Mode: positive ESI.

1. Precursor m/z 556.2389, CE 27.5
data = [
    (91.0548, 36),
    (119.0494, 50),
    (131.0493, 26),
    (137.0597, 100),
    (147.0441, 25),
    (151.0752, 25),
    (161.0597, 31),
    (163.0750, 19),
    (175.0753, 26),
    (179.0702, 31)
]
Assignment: [M+NH4]+ of C26H34O12; a weak lead is COc1cc(C(OC2OC(CO)C(O)C(O)C2O)C(CO)Oc2ccc(C=CCO)cc2OC)ccc1O or something close to it. Estimated probability 0.52.
Chance of each structure for C26H34O12 [M+NH4]+: 30% Citrusin A, COc1cc(C=CCO)ccc1OC(CO)C(O)c1ccc(OC2OC(CO)C(O)C(O)C2O)c(OC)c1 | 13% COc1ccc(C(OC2OC(CO)C(O)C(O)C2O)C(CO)Oc2ccc(C=CCO)cc2OC)cc1O | 11% COc1cc(C(OC2OC(CO)C(O)C(O)C2O)C(CO)Oc2ccc(C=CCO)cc2OC)ccc1O | 7% COc1cc(C(O)C(CO)Oc2ccc(C=CCOC3OC(CO)C(O)C(O)C3O)cc2OC)ccc1O | 7% COc1cc(C(O)C(COC2OC(CO)C(O)C(O)C2O)Oc2ccc(C=CCO)cc2OC)ccc1O | 32% not listed
Peak assignments: 91.0548 C7H7+ | 119.0494 C8H7O+ | 131.0493 C9H7O+ | 137.0597 C8H9O2+ | 147.0441 C9H7O2+ | 151.0752 C9H11O2+ | 161.0597 C10H9O2+ | 163.0750 C10H11O2+ | 175.0753 C11H11O2+ | 179.0702 C10H11O3+

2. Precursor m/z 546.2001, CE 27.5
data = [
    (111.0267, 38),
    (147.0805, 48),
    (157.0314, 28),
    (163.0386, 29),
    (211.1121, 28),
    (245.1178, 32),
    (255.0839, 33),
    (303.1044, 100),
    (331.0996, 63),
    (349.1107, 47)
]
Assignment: Unknown.

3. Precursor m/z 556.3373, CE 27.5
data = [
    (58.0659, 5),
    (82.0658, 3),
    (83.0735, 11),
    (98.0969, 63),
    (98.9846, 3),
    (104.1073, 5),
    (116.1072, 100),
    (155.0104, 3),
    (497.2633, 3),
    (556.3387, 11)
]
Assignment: Tentative formulas, best first: C27H52NNaO7P+ (85% of fragment height). If right, neutral C27H52NO7P, [M+Na]+. Assuming C27H52NNaO7P+: fragment formulas: 116.1072 C6H14NO+, 104.1073 C5H14NO+, 98.0969 C6H12N+, 58.0659 C3H8N+.

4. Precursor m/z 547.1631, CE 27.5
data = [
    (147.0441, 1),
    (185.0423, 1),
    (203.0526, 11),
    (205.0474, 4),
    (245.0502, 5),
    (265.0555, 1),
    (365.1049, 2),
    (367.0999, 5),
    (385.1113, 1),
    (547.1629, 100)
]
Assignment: [M+Na]+ of C21H32O15; a weak lead is Melittoside, OCC1=CC(O)C2(OC3OC(CO)C(O)C(O)C3O)C=COC(OC3OC(CO)C(O)C(O)C3O)C12 or something close to it. Estimated probability 0.64.
Chance of each structure for C21H32O15 [M+Na]+: 33% Melittoside, OCC1=CC(O)C2(OC3OC(CO)C(O)C(O)C3O)C=COC(OC3OC(CO)C(O)C(O)C3O)C12 | 6% OCC1OC(OC2OC=CC3C(OC4OC(CO)C(O)C(O)C4O)C4OC4(CO)C23)C(O)C(O)C1O | 61% not listed
Peak assignments: 147.0441 C9H7O2+ | 185.0423 C6H10NaO5+ | 203.0526 C6H12NaO6+ | 205.0474 C9H10NaO4+ | 245.0502 C6H13O10+ | 265.0555 C9H13O9+ | 365.1049 C12H22NaO11+ (C9H10O4 lost) | 367.0999 C15H20NaO9+ (C6H12O6 lost) | 385.1113 C15H22NaO10+ (C6H10O5 lost) | 547.1629 precursor

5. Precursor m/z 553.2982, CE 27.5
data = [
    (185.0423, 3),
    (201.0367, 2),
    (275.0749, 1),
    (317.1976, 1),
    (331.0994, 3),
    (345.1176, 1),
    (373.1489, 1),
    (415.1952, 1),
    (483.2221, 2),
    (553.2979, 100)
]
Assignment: A weak lead: MGMG 18:3;O, C27H46O10, [M+Na]+. Estimated probability 0.59.
Peak assignments: 185.0423 C6H10NaO5+ | 201.0367 C6H10NaO6+ | 275.0749 C9H16NaO8+ | 331.0994 C12H20NaO9+ | 345.1176 C15H21O9+ | 373.1489 C17H25O9+ (C10H21NaO lost) | 415.1952 C18H32NaO9+ (C9H14O lost) | 483.2221 C22H36NaO10+ (C5H10 lost) | 553.2979 precursor

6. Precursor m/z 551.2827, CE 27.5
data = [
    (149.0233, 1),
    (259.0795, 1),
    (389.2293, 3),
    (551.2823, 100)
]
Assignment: Likely formula C27H44O10 ([M+Na]+, ion C27H44NaO10+). Estimated probability 0.87.
Chance of each structure for C27H44O10 [M+Na]+: 37% CCC=CCC1C(=O)C=CC1CCCCCCCC(=O)OCC(O)COC1OC(CO)C(O)C(O)C1O | 5% CCC=CCC1C(=O)C=CC1CCCCCCCC(=O)OC(CO)COC1OC(CO)C(O)C(O)C1O (in silico) | 58% not listed
Peak assignments: 149.0233 C8H5O3+ | 259.0795 C9H16NaO7+ | 389.2293 C21H34NaO5+ (C6H10O5 lost) | 551.2823 precursor

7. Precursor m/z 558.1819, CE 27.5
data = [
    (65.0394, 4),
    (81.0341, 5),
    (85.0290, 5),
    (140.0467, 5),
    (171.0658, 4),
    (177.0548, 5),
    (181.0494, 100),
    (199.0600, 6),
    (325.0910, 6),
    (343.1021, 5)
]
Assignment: [M+NH4]+ of C24H28O14; a weak lead is COc1cc(C(=O)OCC2OC(OC(=O)c3cc(OC)c(O)c(OC)c3)C(O)C(O)C2O)cc(OC)c1O or something close to it. Estimated probability 0.51.
Chance of each structure for C24H28O14 [M+NH4]+: 30% COc1cc(C(=O)OCC2OC(Oc3c(OC)cc(C(=O)O)cc3OC)C(O)C(O)C2O)cc(OC)c1O | 30% COc1cc(C(=O)OCC2OC(OC(=O)c3cc(OC)c(O)c(OC)c3)C(O)C(O)C2O)cc(OC)c1O | 40% not listed
Peak assignments: 81.0341 C5H5O+ | 85.0290 C4H5O2+ | 177.0548 C10H9O3+ | 181.0494 C9H9O4+ | 199.0600 C9H11O5+ | 343.1021 C15H19O9+

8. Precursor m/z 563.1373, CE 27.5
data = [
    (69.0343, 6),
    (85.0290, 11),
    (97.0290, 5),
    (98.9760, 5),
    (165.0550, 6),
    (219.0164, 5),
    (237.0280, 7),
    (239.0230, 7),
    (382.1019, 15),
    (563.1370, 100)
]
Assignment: Fragments with one fitting formula: 97.0290 C5H5O2+, 85.0290 C4H5O2+.

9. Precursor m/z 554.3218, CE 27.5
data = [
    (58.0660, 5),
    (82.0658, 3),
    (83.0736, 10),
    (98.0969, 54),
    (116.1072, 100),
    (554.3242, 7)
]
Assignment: Fragments with one fitting formula: 116.1072 C6H14NO+, 98.0969 C6H12N+. Tentative formulas, best first: C27H50NNaO7P+ (81% of fragment height).

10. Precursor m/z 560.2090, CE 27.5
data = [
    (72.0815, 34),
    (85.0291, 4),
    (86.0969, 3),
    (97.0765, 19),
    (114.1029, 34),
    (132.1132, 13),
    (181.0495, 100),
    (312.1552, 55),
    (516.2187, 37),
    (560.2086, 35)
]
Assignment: Neutral losses: CO2 to 516.2187. Fragments with one fitting formula: 132.1132 C5H14N3O+, 114.1029 C5H12N3+, 97.0765 C5H9N2+. Tentative formulas, best first: C23H34N3O13+ (83% of fragment height).

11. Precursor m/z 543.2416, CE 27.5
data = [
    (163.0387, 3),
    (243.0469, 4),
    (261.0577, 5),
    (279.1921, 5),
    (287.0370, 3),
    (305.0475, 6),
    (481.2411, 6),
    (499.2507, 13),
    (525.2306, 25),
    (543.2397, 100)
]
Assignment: Best ion formula, uncertain: C24H40NaO12+. Estimated probability 0.76.
Peak assignments: 163.0387 C9H7O3+ | 261.0577 C8H14NaO8+ | 287.0370 C9H12NaO9+ | 305.0475 C9H14NaO10+ | 481.2411 C23H38NaO9+ (CH2O3 lost) | 499.2507 C23H40NaO10+ (CO2 lost) | 525.2306 C24H38NaO11+ (H2O lost) | 543.2397 precursor

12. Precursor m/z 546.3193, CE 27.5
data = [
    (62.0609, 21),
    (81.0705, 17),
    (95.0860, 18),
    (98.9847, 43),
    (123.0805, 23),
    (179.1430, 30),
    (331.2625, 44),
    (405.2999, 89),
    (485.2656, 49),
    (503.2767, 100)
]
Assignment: Likely formula C27H48NO8P ([M+H]+, ion C27H49NO8P+). Estimated probability 0.89.
Chance of each structure for C27H48NO8P [M+H]+: 14% CCCCCc1oc(C=CCCCCCCCCC(=O)OCC(O)COP(=O)(O)OCCN)c(C)c1C (in silico) | 3% CCCCCc1oc(C=CCCCCCCCCC(=O)OC(CO)COP(=O)(O)OCCN)c(C)c1C (in silico) | 83% not listed
Peak assignments: 62.0609 C2H8NO+ | 81.0705 C6H9+ | 95.0860 C7H11+ | 98.9847 H4O4P+ | 123.0805 C8H11O+ | 179.1430 C12H19O+ | 405.2999 C25H41O4+ (C2H8NO4P lost) | 485.2656 C25H42O7P+ (C2H7NO lost) | 503.2767 C25H44O8P+ (C2H5N lost)

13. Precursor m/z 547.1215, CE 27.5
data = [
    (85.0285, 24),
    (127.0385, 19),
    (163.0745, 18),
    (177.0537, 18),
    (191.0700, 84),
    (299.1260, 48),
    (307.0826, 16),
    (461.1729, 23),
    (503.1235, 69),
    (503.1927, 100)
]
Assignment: Fragments with one fitting formula: 85.0285 C4H5O2+.

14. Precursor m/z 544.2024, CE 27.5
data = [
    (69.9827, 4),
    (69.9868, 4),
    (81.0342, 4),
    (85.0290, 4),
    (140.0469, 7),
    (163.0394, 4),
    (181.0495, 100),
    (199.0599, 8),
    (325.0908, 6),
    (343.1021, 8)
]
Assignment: [M+NH4]+ of C24H30O13; a weak lead is COc1cc(C(=O)OCC2OC(Oc3cc(OC)c(OC)c(OC)c3)C(O)C(O)C2O)cc(OC)c1O or something close to it. Class: Tannins. Estimated probability 0.52.
Chance of each structure for C24H30O13 [M+NH4]+: 38% COc1cc(C(=O)OCC2OC(Oc3cc(OC)c(OC)c(OC)c3)C(O)C(O)C2O)cc(OC)c1O | 62% not listed
Peak assignments: 81.0342 C5H5O+ | 85.0290 C4H5O2+ | 163.0394 C9H7O3+ | 181.0495 C9H9O4+ | 199.0599 C9H11O5+ | 343.1021 C15H19O9+

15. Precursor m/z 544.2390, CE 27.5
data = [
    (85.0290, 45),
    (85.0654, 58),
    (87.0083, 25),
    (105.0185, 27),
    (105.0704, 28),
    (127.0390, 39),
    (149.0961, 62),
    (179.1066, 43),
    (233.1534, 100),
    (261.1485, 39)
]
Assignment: Best ion formula, uncertain: C25H38NO12+. Estimated probability 0.84.
Peak assignments: 85.0290 C4H5O2+ | 85.0654 C5H9O+ | 87.0083 C3H3O3+ | 105.0185 C3H5O4+ | 105.0704 C8H9+ | 127.0390 C6H7O3+ | 149.0961 C10H13O+ | 179.1066 C11H15O2+ | 233.1534 C15H21O2+ | 261.1485 C16H21O3+

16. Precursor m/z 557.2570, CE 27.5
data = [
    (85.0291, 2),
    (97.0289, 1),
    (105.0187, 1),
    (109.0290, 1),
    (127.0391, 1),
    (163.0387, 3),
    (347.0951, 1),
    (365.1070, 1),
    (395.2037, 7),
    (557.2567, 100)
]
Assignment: Likely formula C25H42O12 ([M+Na]+, ion C25H42NaO12+). Estimated probability 0.72.
Peak assignments: 85.0291 C4H5O2+ | 97.0289 C5H5O2+ | 105.0187 C3H5O4+ | 109.0290 C6H5O2+ | 127.0391 C6H7O3+ | 163.0387 C9H7O3+ | 347.0951 C12H20NaO10+ | 365.1070 C12H22NaO11+ (C13H20O lost) | 395.2037 C19H32NaO7+ (C6H10O5 lost) | 557.2567 precursor

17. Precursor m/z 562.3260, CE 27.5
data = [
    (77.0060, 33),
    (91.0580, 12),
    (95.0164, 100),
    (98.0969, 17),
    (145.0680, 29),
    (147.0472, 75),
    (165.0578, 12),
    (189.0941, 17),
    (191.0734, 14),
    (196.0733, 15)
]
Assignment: Fragments with one fitting formula: 98.0969 C6H12N+.

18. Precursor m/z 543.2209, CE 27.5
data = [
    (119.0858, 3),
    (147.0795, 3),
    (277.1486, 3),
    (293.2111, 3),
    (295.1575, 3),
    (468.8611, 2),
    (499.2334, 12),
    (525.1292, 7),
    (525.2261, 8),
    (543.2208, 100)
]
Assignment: Fragments with one fitting formula: 119.0858 C9H11+.

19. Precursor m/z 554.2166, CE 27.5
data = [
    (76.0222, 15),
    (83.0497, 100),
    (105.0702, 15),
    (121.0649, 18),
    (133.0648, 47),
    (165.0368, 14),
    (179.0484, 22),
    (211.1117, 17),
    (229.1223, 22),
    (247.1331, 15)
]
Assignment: Fragments with one fitting formula: 121.0649 C8H9O+, 105.0702 C8H9+, 83.0497 C5H7O+. Tentative formulas, best first: C25H36N3O9S+ (95% of fragment height).

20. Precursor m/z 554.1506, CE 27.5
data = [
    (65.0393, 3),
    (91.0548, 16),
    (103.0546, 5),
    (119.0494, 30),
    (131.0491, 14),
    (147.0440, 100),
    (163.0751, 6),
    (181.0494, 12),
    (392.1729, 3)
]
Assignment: Best ion formula, uncertain: C24H28NO14+. Estimated probability 0.84.
Peak assignments: 91.0548 C7H7+ | 103.0546 C8H7+ | 119.0494 C8H7O+ | 131.0491 C9H7O+ | 147.0440 C9H7O2+ | 163.0751 C10H11O2+ | 181.0494 C9H9O4+

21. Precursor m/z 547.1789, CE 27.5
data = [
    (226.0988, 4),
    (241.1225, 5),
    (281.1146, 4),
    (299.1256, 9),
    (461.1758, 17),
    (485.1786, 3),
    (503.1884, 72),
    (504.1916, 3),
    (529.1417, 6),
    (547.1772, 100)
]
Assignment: Likely formula C25H32O12 ([M+Na]+, ion C25H32NaO12+). Estimated probability 0.78.
Peak assignments: 241.1225 C16H17O2+ | 281.1146 C16H18NaO3+ | 299.1256 C16H20NaO4+ | 503.1884 C24H32NaO10+ (CO2 lost) | 547.1772 precursor

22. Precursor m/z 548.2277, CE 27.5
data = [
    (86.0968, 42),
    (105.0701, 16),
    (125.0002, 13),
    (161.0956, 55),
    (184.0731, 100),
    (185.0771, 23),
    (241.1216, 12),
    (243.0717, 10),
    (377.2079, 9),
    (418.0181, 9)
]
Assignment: Fragments with one fitting formula: 105.0701 C8H9+, 86.0968 C5H12N+.

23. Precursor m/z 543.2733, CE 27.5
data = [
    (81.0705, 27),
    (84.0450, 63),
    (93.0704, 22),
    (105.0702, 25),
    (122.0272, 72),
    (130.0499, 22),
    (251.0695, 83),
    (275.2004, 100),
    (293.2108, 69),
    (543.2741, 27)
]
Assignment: Tentative formulas, best first: C26H43N2O8S+ (96% of fragment height). Assuming C26H43N2O8S+: main product ions: 293.2108 C18H29O3+, 275.2004 C18H27O2+, 251.0695 C8H15N2O5S+, 130.0499 C5H8NO3+, 122.0272 C3H8NO2S+, 105.0702 C8H9+, 93.0704 C7H9+, 84.0450 C4H6NO+, 81.0705 C6H9+.

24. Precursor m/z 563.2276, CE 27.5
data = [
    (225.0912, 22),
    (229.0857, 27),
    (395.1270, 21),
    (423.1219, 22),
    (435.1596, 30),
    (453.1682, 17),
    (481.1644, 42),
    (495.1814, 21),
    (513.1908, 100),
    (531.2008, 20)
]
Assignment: Likely formula C32H34O9 ([M+H]+, ion C32H35O9+). Estimated probability 0.86.
Peak assignments: 225.0912 C15H13O2+ | 229.0857 C14H13O3+ | 435.1596 C29H23O4+ (C3H12O5 lost) | 481.1644 C30H25O6+ (C2H10O3 lost) | 495.1814 C31H27O6+ (CH8O3 lost) | 513.1908 C31H29O7+ (CH6O2 lost) | 531.2008 C31H31O8+ (CH4O lost)

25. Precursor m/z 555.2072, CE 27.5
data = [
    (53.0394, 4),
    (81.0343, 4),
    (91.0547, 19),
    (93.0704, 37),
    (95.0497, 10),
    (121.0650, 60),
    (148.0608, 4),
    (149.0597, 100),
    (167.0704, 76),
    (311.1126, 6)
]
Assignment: Likely formula C26H34O13 ([M+H]+, ion C26H35O13+). Estimated probability 0.72.
Peak assignments: 91.0547 C7H7+ | 93.0704 C7H9+ | 95.0497 C6H7O+ | 121.0650 C8H9O+ | 149.0597 C9H9O2+ | 167.0704 C9H11O3+ | 311.1126 C15H19O7+

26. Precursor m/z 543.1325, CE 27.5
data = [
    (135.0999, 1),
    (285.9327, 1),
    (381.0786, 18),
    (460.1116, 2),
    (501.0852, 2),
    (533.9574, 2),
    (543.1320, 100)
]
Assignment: Best ion formula, uncertain: C21H28NaO15+. Estimated probability 0.74.
Peak assignments: 381.0786 C15H18NaO10+ (C6H10O5 lost) | 501.0852 C18H22NaO15+ (C3H6 lost) | 543.1320 precursor

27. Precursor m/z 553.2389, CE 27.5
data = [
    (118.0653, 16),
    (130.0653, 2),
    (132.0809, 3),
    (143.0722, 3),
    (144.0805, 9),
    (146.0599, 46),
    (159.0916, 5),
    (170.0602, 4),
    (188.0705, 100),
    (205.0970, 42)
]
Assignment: Fragments with one fitting formula: 144.0805 C10H10N+, 118.0653 C8H8N+.

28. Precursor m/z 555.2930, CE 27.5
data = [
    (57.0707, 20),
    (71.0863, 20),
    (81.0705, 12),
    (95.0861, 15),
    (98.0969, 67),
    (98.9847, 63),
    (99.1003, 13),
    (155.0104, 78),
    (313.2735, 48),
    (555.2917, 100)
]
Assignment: Likely the lipid LPI 16:0 (C25H49O12P, [M+H-H2O]+). Estimated probability 0.79.
Peak assignments: 57.0707 C4H9+ | 71.0863 C5H11+ | 81.0705 C6H9+ | 95.0861 C7H11+ | 98.9847 H4O4P+ | 155.0104 C3H8O5P+ | 313.2735 C19H37O3+ | 555.2917 precursor

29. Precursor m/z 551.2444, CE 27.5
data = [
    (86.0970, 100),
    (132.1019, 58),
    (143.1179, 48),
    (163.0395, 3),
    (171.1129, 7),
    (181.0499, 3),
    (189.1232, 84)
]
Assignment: Tentative formulas, best first: C23H39N2O13+ (95% of fragment height). Assuming C23H39N2O13+: peaks explained: 189.1232 C8H17N2O3+, 171.1129 C8H15N2O2+, 143.1179 C7H15N2O+, 132.1019 C6H14NO2+, 86.0970 C5H12N+.

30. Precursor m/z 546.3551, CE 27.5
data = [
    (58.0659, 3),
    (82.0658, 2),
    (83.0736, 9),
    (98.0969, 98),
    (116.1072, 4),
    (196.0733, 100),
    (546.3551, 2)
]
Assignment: Fragments with one fitting formula: 98.0969 C6H12N+. Tentative formulas, best first: C28H53NO7P+ (88% of fragment height).

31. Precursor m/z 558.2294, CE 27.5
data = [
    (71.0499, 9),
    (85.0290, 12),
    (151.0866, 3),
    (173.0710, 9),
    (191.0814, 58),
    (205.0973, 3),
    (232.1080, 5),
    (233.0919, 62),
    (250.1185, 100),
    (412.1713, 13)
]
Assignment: Neutral losses: C6H10O4 to 412.1713. Fragments with one fitting formula: 85.0290 C4H5O2+. Tentative formulas, best first: C24H36N3O12+ (84% of fragment height).

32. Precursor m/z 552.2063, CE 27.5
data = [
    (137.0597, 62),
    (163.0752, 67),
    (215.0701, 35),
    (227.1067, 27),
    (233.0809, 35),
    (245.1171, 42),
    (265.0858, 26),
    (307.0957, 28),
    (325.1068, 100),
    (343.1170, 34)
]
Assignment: Best ion formula, uncertain: C26H34NO12+. The call may need more than this one scan. Estimated probability 0.62.
Peak assignments: 137.0597 C8H9O2+ | 163.0752 C10H11O2+ | 215.0701 C13H11O3+ | 227.1067 C15H15O2+ | 233.0809 C13H13O4+ | 245.1171 C15H17O3+ | 265.0858 C17H13O3+ | 325.1068 C19H17O5+ | 343.1170 C19H19O6+

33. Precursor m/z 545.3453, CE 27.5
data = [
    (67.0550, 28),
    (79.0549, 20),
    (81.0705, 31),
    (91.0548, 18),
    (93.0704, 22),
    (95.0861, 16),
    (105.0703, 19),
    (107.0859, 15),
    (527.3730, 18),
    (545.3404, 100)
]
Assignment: Fragments with one fitting formula: 107.0859 C8H11+, 105.0703 C8H9+, 95.0861 C7H11+, 93.0704 C7H9+, 91.0548 C7H7+, 81.0705 C6H9+, 79.0549 C6H7+. Often a marker: 91.0548 (benzyl or tropylium); isomers are possible.

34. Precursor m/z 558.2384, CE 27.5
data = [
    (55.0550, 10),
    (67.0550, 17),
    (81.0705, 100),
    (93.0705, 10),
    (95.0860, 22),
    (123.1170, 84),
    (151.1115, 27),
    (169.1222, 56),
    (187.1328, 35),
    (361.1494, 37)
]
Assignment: Tentative formulas, best first: C22H40NO15+ (84% of fragment height). Assuming C22H40NO15+: fragment formulas: 361.1494 C16H25O9+, 187.1328 C10H19O3+, 169.1222 C10H17O2+, 151.1115 C10H15O+, 123.1170 C9H15+, 95.0860 C7H11+, 93.0705 C7H9+, 81.0705 C6H9+, 67.0550 C5H7+, 55.0550 C4H7+.

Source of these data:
Species named by the depositors: Leonurus japonicus
Acquired on: Q Exactive
Title: Reference metabolome of Leonurus japonicus, several tissues, redundant spectra removed
